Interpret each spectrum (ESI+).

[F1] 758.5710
> 184.073 = 100.0 = C5H15NO4P+
> 617.552 = 16.2 = C40H73O4+
-> Best ion formula, uncertain: C42H81NO8P+. Another ion of the same compound would help confirm this. (p = 0.78).

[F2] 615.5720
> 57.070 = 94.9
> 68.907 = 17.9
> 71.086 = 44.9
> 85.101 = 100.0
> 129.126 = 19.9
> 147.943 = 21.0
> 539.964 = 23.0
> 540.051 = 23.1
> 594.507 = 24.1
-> Formula candidates: C41H75O3+, score 0.67. Top candidate: [M+H]+ of C41H74O3. Under C41H75O3+: main product ions: 85.101 C6H13+, 71.086 C5H11+, 57.070 C4H9+. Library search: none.

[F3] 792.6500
> 184.074 = 100.0 = C5H15NO4P+
> 185.076 = 2.5
> 191.044 = 2.3
> 200.005 = 2.5
> 289.140 = 2.3
> 295.870 = 2.5
> 371.798 = 2.5
> 727.408 = 2.4
> 792.648 = 3.1 = precursor
-> A weak lead: PC O-36:0;O, C44H90NO8P, [M+H]+. (p = 0.59).

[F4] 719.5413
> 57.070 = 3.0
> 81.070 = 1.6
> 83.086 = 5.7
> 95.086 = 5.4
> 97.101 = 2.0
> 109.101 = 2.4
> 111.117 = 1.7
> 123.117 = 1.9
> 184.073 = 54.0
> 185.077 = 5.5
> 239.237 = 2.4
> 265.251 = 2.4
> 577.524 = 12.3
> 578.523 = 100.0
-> The ion is C39H77NO8P+. The selected precursor is its M+1 isotope peak.

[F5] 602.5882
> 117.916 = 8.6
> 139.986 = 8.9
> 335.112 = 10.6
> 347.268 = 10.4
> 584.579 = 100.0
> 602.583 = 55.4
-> Neutral losses: H2O to 584.579. Formula candidates: C40H76NO2+, score 0.92. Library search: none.

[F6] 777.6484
> 86.097 = 2.5
> 116.144 = 4.9 = C7H18N+
> 184.074 = 100.0 = C5H15NO4P+
> 185.077 = 9.9
> 186.078 = 6.7
-> Probably PC O-35:1, C43H86NO7P, as [M+NH4]+. (p = 0.72).

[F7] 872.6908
> 81.110 = 3.9
> 126.070 = 3.6
> 184.074 = 100.0 = C5H15NO4P+
> 737.380 = 5.4
> 771.370 = 5.5
> 814.625 = 18.2 = C50H87O6P+•
-> Best ion formula, uncertain: C53H95NO6P+.

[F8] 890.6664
> 78.030 = 5.4
> 91.368 = 23.5
> 94.621 = 5.4
> 97.477 = 5.2
> 111.157 = 5.0
> 121.510 = 4.8
> 153.300 = 5.5
> 174.869 = 5.6
> 179.585 = 5.4
> 184.073 = 100.0 = C5H15NO4P+
-> Ion C52H93NO8P+, likely [M+H]+ of C52H92NO8P; structure open. Likely class: Glycerophospholipids. (p = 0.81).

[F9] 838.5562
> 120.966 = 2.6
> 181.937 = 2.1
> 184.074 = 100.0
> 185.077 = 19.4
> 186.079 = 4.8
> 207.998 = 46.2 = C3H8NNaO6P+
> 631.564 = 9.6 = C39H76NaO4+
> 653.553 = 2.8
> 751.523 = 2.6
> 793.266 = 2.4
-> Best ion formula, uncertain: C44H82NNaO10P+. Another ion of the same compound would help confirm this. (p = 0.86).

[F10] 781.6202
> 86.096 = 8.6 = C5H12N+
> 118.122 = 8.8 = C6H16NO+
> 184.075 = 10.0
> 428.507 = 8.3
> 598.550 = 90.7
> 722.546 = 100.0 = C40H78NNaO6P+ (loss of C3H9N)
> 781.618 = 14.8 = precursor
-> Ion C43H87N2NaO6P+, likely [M+Na]+ of C43H87N2O6P; structure open. Likely class: Sphingolipids. (p = 0.89).

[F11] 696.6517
> 59.050 = 3.7
> 88.112 = 3.3
> 89.955 = 3.1
> 94.974 = 3.3
> 104.924 = 3.6
> 311.295 = 100.0 = C20H39O2+
> 316.329 = 3.5
> 472.876 = 4.1
> 696.650 = 23.3 = precursor
-> Best ion formula, uncertain: C43H86NO5+. (p = 0.87).

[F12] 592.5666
> 59.061 = 7.8
> 59.983 = 3.2
> 72.988 = 3.6
> 220.083 = 4.3
> 262.253 = 100.0 = C18H32N+
> 264.269 = 14.9 = C18H34N+
> 280.263 = 6.4 = C18H34NO+
> 556.256 = 5.2
> 574.555 = 8.3 = C38H72NO2+ (loss of H2O)
-> A weak lead: Cer 38:2;O2, C38H73NO3, [M+H]+. (p = 0.62).

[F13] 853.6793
> 86.096 = 12.0 = C5H12N+
> 379.806 = 11.6
> 431.769 = 12.8
> 670.612 = 100.0
> 794.596 = 67.8
> 853.668 = 45.8 = precursor
-> A weak lead: SM 42:1;O3, C47H95N2O7P, [M+Na]+. Another ion of the same compound would help confirm this. (p = 0.67).

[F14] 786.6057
> 86.097 = 2.3
> 184.074 = 100.0 = C5H15NO4P+
> 185.077 = 9.5
-> Best ion formula, uncertain: C44H85NO8P+. This scan alone may not settle the call. (p = 0.85).

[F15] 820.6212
> 86.096 = 3.4
> 184.073 = 100.0 = C5H15NO4P+
> 393.338 = 4.1 = C25H45O3+
> 679.565 = 6.3
> 820.618 = 3.3 = precursor
-> Ion C48H87NO7P+, likely [M+H]+ of C48H86NO7P; structure open. Likely class: Glycerophospholipids. (p = 0.84).

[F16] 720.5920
> 57.070 = 2.3
> 59.061 = 2.7
> 71.086 = 2.2
> 81.070 = 3.1
> 83.086 = 3.4
> 95.086 = 4.3 = C7H11+
> 97.101 = 2.2
> 109.101 = 2.7
> 184.074 = 39.7 = C5H15NO4P+
> 266.257 = 2.5
> 577.520 = 8.8 = C37H69O4+
> 578.523 = 15.5
> 579.526 = 100.0
> 580.527 = 3.0
-> Ion C40H83NO7P+, likely [M+H]+ of C40H82NO7P; structure open. Likely class: Glycerophospholipids. (p = 0.80).

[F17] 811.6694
> 86.096 = 2.1
> 184.074 = 100.0 = C5H15NO4P+
-> Ion C47H92N2O6P+, likely [M+H]+ of C47H91N2O6P; structure open. Likely class: Sphingolipids. (p = 0.90).

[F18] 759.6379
> 86.096 = 2.7
> 184.073 = 100.0 = C5H15NO4P+
-> [M+H]+ of SM 38:1;O2, C43H87N2O6P. (p = 1.00).

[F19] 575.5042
> 67.054 = 5.6 = C5H7+
> 69.070 = 9.6 = C5H9+
> 71.086 = 7.1 = C5H11+
> 81.070 = 23.6 = C6H9+
> 83.086 = 22.4 = C6H11+
> 95.086 = 28.6 = C7H11+
> 97.101 = 10.2 = C7H13+
> 109.102 = 10.0 = C8H13+
> 121.101 = 21.5 = C9H13+
> 123.118 = 5.2 = C9H15+
> 135.117 = 9.6 = C10H15+
> 264.269 = 5.6
> 339.289 = 21.0 = C21H39O3+
> 575.503 = 100.0 = precursor
-> Best ion formula, uncertain: C37H67O4+. This scan alone may not settle the call. (p = 0.70).

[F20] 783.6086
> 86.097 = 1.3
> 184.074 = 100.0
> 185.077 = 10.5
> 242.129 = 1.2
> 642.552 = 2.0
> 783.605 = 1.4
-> Best ion formula, uncertain: C45H85NO7P+.

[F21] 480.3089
> 55.585 = 1.6
> 61.205 = 1.8
> 72.271 = 1.8
> 91.375 = 10.9
> 116.532 = 2.4
> 132.211 = 2.5
> 196.667 = 2.5
> 339.290 = 100.0 = C21H39O3+
> 352.254 = 2.1
> 473.805 = 2.4
-> The ion is C23H47NO7P+. Likely class: Glycerophospholipids. (p = 0.95).

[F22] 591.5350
> 81.070 = 26.9 = C6H9+
> 83.085 = 29.1 = C6H11+
> 97.135 = 20.8
> 541.370 = 26.7
> 591.535 = 100.0 = precursor
-> Best ion formula, uncertain: C38H71O4+.

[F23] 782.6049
> 86.097 = 2.8
> 184.073 = 100.0 = C5H15NO4P+
> 641.556 = 1.5
> 782.605 = 3.5 = precursor
-> Best ion formula, uncertain: C45H85NO7P+.

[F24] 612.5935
> 60.045 = 18.8 = C2H6NO+
> 71.086 = 9.7 = C5H11+
> 92.122 = 7.8
> 93.070 = 9.5 = C7H9+
> 95.086 = 10.2 = C7H11+
> 97.101 = 9.5 = C7H13+
> 99.886 = 8.4
> 102.099 = 8.6
> 108.109 = 8.3
> 254.247 = 17.7 = C16H32NO+
> 272.259 = 36.2 = C16H34NO2+
> 282.279 = 9.8 = C18H36NO+
> 301.366 = 8.6
> 594.585 = 100.0 = C38H76NO3+ (loss of H2O)
-> Probably Cer 38:0;O3, C38H77NO4, as [M+H]+. (p = 0.90).

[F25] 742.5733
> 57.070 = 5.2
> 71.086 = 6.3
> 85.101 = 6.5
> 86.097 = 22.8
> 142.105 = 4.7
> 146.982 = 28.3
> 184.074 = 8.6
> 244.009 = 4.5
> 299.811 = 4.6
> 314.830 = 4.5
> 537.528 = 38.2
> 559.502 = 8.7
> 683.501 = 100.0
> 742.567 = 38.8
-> Neutral losses: C3H9N to 683.501. Formula candidates: C40H82NNaO7P+, score 0.57. Top candidate: [M+Na]+ of C40H82NO7P. Under C40H82NNaO7P+: peaks explained: 683.501 C37H73NaO7P+, 146.982 C2H5NaO4P+, 86.097 C5H12N+, 85.101 C6H13+, 71.086 C5H11+, 57.070 C4H9+. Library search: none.

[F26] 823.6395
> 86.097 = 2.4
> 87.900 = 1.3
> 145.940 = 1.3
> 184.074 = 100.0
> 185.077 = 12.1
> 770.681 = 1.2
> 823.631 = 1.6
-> Probably PC O-40:5, C48H88NO7P, as [M+H]+. The selected precursor is its M+1 isotope peak. (p = 0.85).

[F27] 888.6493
> 184.074 = 100.0 = C5H15NO4P+
> 303.001 = 5.0
> 412.838 = 6.0
> 867.953 = 6.5
-> Ion C52H91NO8P+, likely [M+H]+ of C52H90NO8P; structure open. Likely class: Glycerophospholipids. (p = 0.81).

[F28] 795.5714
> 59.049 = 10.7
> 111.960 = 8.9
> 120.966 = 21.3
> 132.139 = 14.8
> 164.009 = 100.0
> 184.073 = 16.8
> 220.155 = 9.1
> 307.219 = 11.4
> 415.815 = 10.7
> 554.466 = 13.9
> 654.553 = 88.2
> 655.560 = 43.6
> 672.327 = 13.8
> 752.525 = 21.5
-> Best ion formula, uncertain: C44H85KO7P+. Another ion of the same compound would help confirm this.

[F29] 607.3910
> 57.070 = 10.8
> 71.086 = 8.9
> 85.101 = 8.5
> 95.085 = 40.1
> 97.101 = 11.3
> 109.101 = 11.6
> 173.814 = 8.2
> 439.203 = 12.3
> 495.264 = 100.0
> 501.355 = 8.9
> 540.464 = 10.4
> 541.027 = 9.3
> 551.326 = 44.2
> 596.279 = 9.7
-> Small ions: 109.101 C8H13+, 97.101 C7H13+, 95.085 C7H11+, 85.101 C6H13+, 71.086 C5H11+, 57.070 C4H9+. Formula candidates: C40H51N2O3+, score 0.37. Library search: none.

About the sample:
Organism or sample type: Homo sapiens
Instrument: Thermo Q Exactive Orbitrap
Study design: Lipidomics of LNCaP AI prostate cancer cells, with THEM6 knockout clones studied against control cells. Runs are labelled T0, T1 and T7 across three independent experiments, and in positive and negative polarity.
This injection: material: LNCaP AI cells; extract: butanol-methanol (1:1); method: positive polarity, reversed-phase C18; strain: LNCaP AI; chromatography: Reversed phase; Acquity CSH C18 (100 x 2.1mm, 1.7um)
Project: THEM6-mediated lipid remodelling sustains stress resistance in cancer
